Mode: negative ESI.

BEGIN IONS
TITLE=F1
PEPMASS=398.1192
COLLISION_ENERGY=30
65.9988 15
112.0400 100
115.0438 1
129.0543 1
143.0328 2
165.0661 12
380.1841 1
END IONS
Ranked ion formulas (unconfirmed): C16H20N3O9-, score 0.56. Top candidate: [M-H]- of C16H21N3O9. Under C16H20N3O9-: assigned ions: 165.0661 C8H9N2O2-, 112.0400 C5H6NO2-, 65.9988 C3NO-. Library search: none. RT = 0.7 min

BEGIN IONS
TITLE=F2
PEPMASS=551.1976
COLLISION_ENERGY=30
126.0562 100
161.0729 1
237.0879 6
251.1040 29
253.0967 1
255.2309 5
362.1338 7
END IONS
Ranked ion formulas (unconfirmed): C24H31N4O11-, score 0.13. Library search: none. RT = 0.7 min

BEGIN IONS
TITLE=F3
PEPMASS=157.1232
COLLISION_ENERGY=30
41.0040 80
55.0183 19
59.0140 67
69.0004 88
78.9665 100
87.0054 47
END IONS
Tentative composition C9H17O2-. Much of the strong signal is not assigned to this ion. RT = 0.7 min

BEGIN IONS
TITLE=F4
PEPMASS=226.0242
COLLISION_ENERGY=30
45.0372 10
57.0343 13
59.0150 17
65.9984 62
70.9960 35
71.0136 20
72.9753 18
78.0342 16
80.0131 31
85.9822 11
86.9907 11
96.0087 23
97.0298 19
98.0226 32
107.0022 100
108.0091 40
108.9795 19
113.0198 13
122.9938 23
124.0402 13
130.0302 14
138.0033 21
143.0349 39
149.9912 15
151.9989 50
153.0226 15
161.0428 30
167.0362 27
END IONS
By mass alone: 71.0136 C3H3O2-, 59.0150 C2H3O2-. No formula scored well. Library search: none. RT = 0.7 min

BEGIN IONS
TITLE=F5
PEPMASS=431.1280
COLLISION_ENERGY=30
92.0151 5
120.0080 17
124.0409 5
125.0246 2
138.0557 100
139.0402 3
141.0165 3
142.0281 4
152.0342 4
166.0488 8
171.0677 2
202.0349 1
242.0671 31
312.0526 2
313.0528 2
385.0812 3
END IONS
Ranked ion formulas (unconfirmed): C17H23N2O11-, score 0.24; C21H23N2O6S-, score 0.15. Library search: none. RT = 0.7 min

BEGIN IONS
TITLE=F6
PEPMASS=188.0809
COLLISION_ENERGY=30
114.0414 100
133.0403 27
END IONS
Tentative composition C10H10N3O-. A better scan would help confirm this. Much of the strong signal is not assigned to this ion. RT = 0.8 min

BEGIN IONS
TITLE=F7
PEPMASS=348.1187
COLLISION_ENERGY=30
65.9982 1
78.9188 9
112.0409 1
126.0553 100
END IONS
Tentative composition C16H18N3O6-. Estimated probability 0.60. RT = 0.8 min.
Candidates for C16H19N3O6 [M-H]-, with the chance of each: Mitomycin b, COC1=C(C)C(=O)C2=C(C1=O)C(COC(N)=O)C1(O)C3C(CN21)N3C 14% | other 86%
Annotated peaks: 126.0553 = C6H8NO2-

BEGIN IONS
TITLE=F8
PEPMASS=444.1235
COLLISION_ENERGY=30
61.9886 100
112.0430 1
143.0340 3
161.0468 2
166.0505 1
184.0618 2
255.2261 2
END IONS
Ranked ion formulas (unconfirmed): C15H27NO12P-, score 0.34; C17H22N3O11-, score 0.25. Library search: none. RT = 0.8 min

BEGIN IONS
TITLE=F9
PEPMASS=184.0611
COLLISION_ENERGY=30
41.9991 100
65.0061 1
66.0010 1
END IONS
Tentative composition C8H10NO4-. Estimated probability 0.83. RT = 0.8 min.
Annotated peaks: 41.9991 = CNO-

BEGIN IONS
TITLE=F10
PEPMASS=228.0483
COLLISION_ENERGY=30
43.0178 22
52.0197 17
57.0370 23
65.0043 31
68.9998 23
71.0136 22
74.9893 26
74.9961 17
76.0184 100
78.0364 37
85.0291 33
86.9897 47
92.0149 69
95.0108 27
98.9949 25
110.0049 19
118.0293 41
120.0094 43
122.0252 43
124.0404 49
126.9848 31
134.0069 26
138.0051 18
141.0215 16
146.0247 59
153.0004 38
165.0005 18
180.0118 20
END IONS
By mass alone: 71.0136 C3H3O2-, 52.0197 C3H2N-, 43.0178 C2H3O-. No formula scored well. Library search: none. RT = 0.8 min

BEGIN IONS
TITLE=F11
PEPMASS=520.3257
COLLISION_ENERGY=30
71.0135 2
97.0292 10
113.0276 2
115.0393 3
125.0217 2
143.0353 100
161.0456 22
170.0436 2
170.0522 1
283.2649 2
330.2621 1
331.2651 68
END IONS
Ranked ion formulas (unconfirmed): C29H46NO7-, score 0.76. Top candidate: [M-H]- of C29H47NO7. Under C29H46NO7-: main product ions: 331.2651 C22H35O2-, 161.0456 C6H9O5-, 143.0353 C6H7O4-, 97.0292 C5H5O2-. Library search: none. RT = 0.8 min

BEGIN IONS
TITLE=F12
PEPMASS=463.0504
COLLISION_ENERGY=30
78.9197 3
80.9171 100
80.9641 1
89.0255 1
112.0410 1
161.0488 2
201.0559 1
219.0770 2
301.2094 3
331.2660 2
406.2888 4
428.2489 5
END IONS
Likely inorganic or metal-containing ion. Estimated probability 0.80. RT = 0.8 min

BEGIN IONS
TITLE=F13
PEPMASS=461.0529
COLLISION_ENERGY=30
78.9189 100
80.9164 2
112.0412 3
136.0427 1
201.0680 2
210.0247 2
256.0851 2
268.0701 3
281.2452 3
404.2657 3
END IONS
Likely inorganic or metal-containing ion. Estimated probability 0.80. RT = 0.8 min

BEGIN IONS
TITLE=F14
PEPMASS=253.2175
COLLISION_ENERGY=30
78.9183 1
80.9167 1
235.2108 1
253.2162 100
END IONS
Tentative composition C16H29O2-. RT = 0.8 min

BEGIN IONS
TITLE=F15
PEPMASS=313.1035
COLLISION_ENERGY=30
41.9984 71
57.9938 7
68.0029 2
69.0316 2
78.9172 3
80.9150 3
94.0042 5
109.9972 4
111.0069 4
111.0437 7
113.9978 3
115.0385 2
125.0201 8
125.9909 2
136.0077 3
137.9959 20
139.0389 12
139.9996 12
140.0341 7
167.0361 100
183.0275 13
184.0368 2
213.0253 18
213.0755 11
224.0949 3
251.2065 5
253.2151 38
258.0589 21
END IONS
Tentative composition C13H17N2O7-. Estimated probability 0.69. RT = 0.8 min.
Annotated peaks: 258.0589 = C10H12NO7- loss of C3H5N | 213.0755 = C10H13O5- | 167.0361 = C8H7O4- | 140.0341 = C6H6NO3- | 139.0389 = C7H7O3- | 111.0437 = C6H7O2- | 57.9938 = CNO2- | 41.9984 = CNO-

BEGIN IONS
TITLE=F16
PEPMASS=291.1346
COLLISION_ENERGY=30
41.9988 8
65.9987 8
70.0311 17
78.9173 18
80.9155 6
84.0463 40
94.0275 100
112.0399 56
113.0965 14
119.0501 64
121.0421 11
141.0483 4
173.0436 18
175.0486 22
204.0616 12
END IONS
By mass alone: 84.0463 C4H6NO-, 70.0311 C3H4NO-. No formula scored well. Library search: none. RT = 0.9 min

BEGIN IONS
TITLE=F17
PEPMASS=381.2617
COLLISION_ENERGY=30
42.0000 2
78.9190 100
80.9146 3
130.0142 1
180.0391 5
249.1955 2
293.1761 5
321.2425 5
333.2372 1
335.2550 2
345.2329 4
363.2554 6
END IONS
The ion is C22H37O5-. A better scan would help confirm this. Much of the strong signal is not assigned to this ion. The spectrum may be mixed. RT = 0.9 min

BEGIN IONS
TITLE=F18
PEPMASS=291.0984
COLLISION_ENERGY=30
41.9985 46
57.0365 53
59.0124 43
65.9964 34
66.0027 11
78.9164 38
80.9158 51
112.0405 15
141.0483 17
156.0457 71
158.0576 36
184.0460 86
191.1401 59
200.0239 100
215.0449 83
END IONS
By mass alone: 112.0405 C5H6NO2-, 59.0124 C2H3O2-. No formula scored well. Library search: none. The spectrum may be mixed. RT = 0.9 min

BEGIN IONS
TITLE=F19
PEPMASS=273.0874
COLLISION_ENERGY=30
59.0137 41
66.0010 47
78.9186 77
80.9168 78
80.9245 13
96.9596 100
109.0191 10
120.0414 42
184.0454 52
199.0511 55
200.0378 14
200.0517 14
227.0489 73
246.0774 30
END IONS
Mass differences fit HCN to 246.0774. By mass alone: 59.0137 C2H3O2-. No formula scored well. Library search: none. RT = 0.9 min

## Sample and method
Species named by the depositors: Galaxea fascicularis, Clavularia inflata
MS platform: ABI Sciex 6600 TripleTOF
Preparation in this study: Frozen holobiont ground, extracted with methanol/acetonitrile/water (2:2:1), dried, reconstituted in acetonitrile/water; HILIC (BEH Amide) LC-MS/MS on TripleTOF 6600, IDA, positive and negative modes.
Method: HILIC, negative mode
Material: whole coral holobiont
Treatment: control (27 °C)
Time: 72 h
Sample: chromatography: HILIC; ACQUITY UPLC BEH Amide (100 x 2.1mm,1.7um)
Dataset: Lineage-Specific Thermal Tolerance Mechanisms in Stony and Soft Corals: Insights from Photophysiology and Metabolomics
